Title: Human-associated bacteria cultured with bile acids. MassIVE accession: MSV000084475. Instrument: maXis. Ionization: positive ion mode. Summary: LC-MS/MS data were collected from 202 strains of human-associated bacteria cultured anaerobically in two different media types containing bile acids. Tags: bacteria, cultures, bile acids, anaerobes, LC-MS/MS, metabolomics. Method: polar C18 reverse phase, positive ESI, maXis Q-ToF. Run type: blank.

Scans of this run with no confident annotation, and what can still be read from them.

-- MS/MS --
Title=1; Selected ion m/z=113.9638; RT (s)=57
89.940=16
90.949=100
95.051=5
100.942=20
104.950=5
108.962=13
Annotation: Probably not a sample metabolite as such: iron adduct ion, FeC2H4NO+.

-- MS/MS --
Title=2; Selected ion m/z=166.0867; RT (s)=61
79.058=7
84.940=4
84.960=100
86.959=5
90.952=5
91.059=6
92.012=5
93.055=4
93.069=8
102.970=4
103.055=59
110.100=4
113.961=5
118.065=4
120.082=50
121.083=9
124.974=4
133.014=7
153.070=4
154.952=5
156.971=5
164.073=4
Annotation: Mass differences fit CH2O2 to 120.082. Ion formula C9H12NO2+; adduct and structure open. This scan alone may not settle the call.

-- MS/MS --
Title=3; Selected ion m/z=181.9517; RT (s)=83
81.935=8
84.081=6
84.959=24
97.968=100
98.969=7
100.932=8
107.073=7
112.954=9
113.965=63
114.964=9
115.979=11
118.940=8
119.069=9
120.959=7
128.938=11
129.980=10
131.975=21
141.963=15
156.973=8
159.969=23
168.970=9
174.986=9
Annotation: Reads as inorganic or metal-containing ion. This scan alone may not settle the call.

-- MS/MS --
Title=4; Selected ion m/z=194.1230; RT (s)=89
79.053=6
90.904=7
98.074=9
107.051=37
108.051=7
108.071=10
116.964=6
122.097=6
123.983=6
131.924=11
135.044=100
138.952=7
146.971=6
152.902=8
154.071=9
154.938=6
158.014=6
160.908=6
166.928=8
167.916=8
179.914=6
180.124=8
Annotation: Formula: undetermined. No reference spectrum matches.

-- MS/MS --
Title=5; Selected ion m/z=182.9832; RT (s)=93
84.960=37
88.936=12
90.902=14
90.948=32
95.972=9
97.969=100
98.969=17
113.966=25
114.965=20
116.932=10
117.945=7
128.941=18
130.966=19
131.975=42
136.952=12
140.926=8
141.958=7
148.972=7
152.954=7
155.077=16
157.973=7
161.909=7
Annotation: Reads as inorganic or metal-containing ion.

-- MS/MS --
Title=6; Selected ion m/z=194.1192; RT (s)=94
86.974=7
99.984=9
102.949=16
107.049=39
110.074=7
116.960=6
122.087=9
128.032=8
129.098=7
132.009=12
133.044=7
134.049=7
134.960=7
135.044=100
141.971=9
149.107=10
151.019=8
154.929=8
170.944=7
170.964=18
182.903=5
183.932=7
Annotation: Mass differences fit C3H9N to 135.044. Formula: undetermined. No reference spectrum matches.

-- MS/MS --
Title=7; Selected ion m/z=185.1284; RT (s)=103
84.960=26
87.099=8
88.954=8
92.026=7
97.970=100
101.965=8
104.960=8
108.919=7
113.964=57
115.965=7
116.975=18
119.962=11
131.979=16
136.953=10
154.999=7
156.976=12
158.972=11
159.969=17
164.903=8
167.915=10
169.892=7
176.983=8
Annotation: Tentative composition C9H17N2O2+. Much of the strong signal is not assigned to this ion.

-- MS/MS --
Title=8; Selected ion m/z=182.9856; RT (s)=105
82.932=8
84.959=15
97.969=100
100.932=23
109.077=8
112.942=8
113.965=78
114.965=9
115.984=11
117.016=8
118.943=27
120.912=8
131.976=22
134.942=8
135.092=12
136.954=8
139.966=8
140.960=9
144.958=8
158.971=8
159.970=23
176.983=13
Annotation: Reads as inorganic or metal-containing ion.

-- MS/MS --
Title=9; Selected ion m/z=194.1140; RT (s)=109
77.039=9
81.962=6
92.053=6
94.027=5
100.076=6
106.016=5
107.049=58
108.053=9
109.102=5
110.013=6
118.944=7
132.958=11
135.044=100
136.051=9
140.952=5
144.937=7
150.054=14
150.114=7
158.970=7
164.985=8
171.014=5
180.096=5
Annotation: Low-mass fragments fit 100.076 C5H10NO+. Formula: undetermined. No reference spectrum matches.

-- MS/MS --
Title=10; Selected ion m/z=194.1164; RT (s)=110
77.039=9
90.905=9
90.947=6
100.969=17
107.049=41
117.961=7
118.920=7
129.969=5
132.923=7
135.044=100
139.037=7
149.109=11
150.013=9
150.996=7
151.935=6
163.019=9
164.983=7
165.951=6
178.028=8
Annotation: Tentative composition C11H16NO2+. This scan alone may not settle the call.

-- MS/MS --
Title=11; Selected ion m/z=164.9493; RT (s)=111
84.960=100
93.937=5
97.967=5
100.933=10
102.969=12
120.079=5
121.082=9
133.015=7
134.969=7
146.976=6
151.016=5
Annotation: Reads as inorganic or metal-containing ion.

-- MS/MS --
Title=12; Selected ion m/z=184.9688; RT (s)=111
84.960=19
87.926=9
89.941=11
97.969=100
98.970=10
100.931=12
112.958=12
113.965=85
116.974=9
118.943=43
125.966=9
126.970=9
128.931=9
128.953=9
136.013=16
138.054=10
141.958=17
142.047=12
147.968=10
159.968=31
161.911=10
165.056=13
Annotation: Reads as inorganic or metal-containing ion.

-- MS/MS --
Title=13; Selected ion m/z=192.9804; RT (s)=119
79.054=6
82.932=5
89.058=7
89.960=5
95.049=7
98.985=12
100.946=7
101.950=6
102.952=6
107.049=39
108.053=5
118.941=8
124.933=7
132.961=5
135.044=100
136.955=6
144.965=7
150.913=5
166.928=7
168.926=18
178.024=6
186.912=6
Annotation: Reads as inorganic or metal-containing ion.

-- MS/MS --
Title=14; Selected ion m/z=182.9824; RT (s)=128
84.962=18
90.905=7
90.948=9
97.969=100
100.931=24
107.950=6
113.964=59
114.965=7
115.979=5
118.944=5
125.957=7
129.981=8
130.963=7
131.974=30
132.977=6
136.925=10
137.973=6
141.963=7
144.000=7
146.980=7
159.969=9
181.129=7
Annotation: Reads as inorganic or metal-containing ion.

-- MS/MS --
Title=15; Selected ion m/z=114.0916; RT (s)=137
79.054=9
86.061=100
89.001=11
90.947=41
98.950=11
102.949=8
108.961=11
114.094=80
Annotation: Mass differences fit C2H4 to 86.061. Formula: undetermined. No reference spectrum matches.
